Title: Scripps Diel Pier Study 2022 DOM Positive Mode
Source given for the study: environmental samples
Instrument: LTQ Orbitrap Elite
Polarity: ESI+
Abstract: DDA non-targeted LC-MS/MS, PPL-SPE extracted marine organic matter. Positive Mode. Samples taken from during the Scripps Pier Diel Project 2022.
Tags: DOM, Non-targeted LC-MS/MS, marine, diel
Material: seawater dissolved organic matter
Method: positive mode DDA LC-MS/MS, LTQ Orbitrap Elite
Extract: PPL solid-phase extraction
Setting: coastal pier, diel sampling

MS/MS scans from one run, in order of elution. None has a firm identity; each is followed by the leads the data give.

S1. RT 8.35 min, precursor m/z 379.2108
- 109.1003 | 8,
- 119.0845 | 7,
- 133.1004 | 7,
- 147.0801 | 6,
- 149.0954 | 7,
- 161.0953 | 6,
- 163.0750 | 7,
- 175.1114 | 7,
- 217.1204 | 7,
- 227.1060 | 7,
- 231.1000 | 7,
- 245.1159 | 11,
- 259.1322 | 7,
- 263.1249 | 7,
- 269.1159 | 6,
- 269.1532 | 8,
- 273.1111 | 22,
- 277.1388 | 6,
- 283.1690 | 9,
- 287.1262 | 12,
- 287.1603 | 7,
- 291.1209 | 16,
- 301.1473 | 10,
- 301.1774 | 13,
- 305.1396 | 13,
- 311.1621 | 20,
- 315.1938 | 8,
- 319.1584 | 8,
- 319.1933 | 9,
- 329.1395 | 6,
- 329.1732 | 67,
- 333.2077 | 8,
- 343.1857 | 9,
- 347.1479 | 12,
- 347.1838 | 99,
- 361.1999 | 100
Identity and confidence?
Likely formula C21H30O6 ([M+H]+, ion C21H31O6+).
Annotated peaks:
361.1999 C21H29O5+
347.1838 C20H27O5+
329.1732 C20H25O4+
315.1938 C20H27O3+
311.1621 C20H23O3+
291.1209 C16H19O5+
283.1690 C19H23O2+
269.1532 C18H21O2+
259.1322 C16H19O3+
245.1159 C15H17O3+
231.1000 C14H15O3+
217.1204 C14H17O2+
175.1114 C12H15O+
163.0750 C10H11O2+
161.0953 C11H13O+
149.0954 C10H13O+
147.0801 C10H11O+
133.1004 C10H13+
119.0845 C9H11+
109.1003 C8H13+

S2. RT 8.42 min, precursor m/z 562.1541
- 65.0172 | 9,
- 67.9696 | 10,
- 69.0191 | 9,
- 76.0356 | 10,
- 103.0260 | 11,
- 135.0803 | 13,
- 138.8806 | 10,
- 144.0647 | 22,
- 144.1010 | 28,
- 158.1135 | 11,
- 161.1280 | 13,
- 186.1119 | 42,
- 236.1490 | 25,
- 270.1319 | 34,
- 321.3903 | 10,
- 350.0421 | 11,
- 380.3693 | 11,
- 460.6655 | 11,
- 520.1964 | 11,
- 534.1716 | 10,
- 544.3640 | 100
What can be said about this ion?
Fragments with one fitting formula: 161.1280 C7H17N2O2+, 144.1010 C7H14NO2+, 144.0647 C6H10NO3+, 135.0803 C9H11O+.

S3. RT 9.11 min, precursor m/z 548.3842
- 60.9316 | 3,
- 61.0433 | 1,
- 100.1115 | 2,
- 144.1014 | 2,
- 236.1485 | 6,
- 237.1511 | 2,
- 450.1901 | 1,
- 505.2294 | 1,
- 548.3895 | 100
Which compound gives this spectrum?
A weak lead: LDGTS 22:6, C32H51NO6, [M+H]+. What was isolated is the M+2 isotope of that ion.

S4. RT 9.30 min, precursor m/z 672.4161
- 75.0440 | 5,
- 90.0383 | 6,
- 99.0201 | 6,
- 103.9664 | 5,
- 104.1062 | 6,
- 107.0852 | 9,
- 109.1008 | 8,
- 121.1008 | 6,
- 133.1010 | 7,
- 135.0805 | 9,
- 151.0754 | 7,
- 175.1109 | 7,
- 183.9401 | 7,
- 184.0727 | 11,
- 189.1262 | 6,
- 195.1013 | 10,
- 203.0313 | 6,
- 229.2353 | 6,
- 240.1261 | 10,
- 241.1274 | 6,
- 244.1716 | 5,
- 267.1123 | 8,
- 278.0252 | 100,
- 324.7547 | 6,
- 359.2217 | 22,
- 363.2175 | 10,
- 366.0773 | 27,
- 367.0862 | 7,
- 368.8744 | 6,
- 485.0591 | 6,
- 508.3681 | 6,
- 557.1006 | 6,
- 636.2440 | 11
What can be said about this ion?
Fragments with one fitting formula: 133.1010 C10H13+, 121.1008 C9H13+, 109.1008 C8H13+, 107.0852 C8H11+, 104.1062 C5H14NO+.

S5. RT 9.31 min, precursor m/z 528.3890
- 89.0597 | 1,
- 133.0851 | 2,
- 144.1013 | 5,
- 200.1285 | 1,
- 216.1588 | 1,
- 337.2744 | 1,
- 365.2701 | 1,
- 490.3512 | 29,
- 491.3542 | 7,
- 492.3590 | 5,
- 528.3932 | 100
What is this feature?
Ranked ion formulas (unconfirmed): C29H54NO7+ 0.60. Fragments with one fitting formula: 144.1013 C7H14NO2+, 133.0851 C6H13O3+.

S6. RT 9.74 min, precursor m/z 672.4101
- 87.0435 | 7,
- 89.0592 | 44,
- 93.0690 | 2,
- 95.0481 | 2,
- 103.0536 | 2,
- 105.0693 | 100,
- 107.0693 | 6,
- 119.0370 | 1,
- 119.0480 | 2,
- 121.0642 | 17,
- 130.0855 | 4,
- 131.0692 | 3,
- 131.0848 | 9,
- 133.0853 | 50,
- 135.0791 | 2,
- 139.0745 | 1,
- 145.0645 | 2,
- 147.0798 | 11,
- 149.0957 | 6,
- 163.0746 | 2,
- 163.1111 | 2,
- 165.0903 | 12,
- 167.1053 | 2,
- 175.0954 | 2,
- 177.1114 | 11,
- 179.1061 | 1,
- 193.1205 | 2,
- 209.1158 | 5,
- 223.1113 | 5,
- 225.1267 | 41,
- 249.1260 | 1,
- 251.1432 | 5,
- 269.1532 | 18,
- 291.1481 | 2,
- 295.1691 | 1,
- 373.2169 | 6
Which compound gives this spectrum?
Likely formula C38H54O9 ([M+NH4]+, ion C38H58NO9+).
Annotated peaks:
269.1532 C18H21O2+
225.1267 C16H17O+
223.1113 C16H15O+
209.1158 C12H17O3+
165.0903 C10H13O2+
149.0957 C10H13O+
147.0798 C10H11O+
131.0848 C10H11+
121.0642 C8H9O+
107.0693 C4H11O3+
105.0693 C8H9+
87.0435 C4H7O2+
Possible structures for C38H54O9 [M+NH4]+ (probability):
CC(OCCOCCOCCOCCOCCOCCOCCOCCOc1ccc(C(C)c2ccccc2)cc1)c1ccccc1 (in silico) 0.15
not listed 0.85

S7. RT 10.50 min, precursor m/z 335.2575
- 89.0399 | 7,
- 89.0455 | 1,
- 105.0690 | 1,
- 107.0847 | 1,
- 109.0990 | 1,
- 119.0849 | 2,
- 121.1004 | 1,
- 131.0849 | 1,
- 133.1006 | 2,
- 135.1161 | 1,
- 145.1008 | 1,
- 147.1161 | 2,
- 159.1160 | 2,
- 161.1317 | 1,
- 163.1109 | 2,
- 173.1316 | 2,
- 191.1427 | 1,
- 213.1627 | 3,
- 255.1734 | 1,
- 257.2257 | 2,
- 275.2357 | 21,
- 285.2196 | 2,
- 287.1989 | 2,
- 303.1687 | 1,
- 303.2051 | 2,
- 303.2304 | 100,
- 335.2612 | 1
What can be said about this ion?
Likely formula C21H34O3 ([M+H]+, ion C21H35O3+).
Annotated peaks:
303.2304 C20H31O2+
275.2357 C19H31O+

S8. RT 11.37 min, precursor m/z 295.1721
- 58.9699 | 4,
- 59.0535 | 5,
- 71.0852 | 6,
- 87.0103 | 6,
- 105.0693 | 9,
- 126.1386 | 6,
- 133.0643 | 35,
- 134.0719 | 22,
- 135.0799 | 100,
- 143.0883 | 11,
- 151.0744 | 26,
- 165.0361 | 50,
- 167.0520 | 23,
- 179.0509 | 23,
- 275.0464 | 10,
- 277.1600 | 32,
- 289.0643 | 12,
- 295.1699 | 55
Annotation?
Tentative composition C17H27O2S+.
Annotated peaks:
295.1699 C17H27O2S+ (precursor)
277.1600 C17H25OS+
179.0509 C10H11OS+
167.0520 C9H11OS+
165.0361 C9H9OS+
151.0744 C9H11O2+
143.0883 C8H15S+
135.0799 C9H11O+
134.0719 C9H10O+•
133.0643 C9H9O+
105.0693 C8H9+
71.0852 C5H11+

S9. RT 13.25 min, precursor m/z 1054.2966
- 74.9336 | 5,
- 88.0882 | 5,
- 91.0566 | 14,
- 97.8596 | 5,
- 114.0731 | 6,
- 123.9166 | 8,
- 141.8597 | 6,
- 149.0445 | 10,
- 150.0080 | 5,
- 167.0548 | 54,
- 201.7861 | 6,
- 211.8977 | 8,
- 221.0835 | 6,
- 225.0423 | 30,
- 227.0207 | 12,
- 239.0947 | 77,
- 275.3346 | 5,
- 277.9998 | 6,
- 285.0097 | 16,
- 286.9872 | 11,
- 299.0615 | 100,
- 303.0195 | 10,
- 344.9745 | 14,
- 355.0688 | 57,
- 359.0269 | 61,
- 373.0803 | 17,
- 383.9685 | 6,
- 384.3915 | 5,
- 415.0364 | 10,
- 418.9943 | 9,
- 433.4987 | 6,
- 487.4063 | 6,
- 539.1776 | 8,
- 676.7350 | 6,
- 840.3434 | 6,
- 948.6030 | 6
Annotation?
Reads as siloxane background ion.

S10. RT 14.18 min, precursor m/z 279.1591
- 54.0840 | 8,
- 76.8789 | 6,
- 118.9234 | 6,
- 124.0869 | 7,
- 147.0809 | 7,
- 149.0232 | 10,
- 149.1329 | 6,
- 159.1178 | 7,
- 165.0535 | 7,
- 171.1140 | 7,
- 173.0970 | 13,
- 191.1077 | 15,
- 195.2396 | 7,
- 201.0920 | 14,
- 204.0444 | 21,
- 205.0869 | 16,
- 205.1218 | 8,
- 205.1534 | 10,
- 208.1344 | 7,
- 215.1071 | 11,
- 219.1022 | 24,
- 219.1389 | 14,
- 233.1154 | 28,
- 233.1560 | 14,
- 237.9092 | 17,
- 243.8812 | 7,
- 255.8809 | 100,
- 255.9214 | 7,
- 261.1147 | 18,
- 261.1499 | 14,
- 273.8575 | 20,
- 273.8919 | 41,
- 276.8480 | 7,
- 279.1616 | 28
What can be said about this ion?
The ion is C16H23O4+. A better scan would help confirm this.

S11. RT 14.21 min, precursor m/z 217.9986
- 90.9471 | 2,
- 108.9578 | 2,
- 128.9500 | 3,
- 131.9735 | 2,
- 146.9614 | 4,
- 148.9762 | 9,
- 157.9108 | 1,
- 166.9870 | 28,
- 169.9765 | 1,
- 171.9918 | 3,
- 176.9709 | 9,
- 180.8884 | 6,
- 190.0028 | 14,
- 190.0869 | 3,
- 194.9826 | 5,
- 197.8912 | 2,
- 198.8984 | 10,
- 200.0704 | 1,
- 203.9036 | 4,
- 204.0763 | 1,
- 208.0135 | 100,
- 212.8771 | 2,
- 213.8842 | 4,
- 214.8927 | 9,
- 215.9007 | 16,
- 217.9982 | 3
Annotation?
Reads as inorganic or metal-containing ion.

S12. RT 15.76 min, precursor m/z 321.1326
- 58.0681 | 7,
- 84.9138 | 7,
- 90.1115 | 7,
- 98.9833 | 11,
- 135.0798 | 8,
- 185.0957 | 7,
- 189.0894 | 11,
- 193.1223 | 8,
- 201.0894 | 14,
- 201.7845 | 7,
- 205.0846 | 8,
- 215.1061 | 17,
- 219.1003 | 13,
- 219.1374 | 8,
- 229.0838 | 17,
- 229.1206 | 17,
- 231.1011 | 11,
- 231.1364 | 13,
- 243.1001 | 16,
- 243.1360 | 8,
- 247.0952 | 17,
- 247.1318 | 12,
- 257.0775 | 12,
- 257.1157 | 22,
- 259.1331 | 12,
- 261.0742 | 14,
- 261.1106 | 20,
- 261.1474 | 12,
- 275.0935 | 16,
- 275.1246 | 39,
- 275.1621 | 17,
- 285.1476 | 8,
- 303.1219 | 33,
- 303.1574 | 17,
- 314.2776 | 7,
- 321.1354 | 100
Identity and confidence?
Precursor loses H2O to 303.1219, C2H4O2 to 261.1106, CH2O2 + H2O to 257.1157, C2H2O3 to 247.1318. Fragments with one fitting formula: 135.0798 C9H11O+.
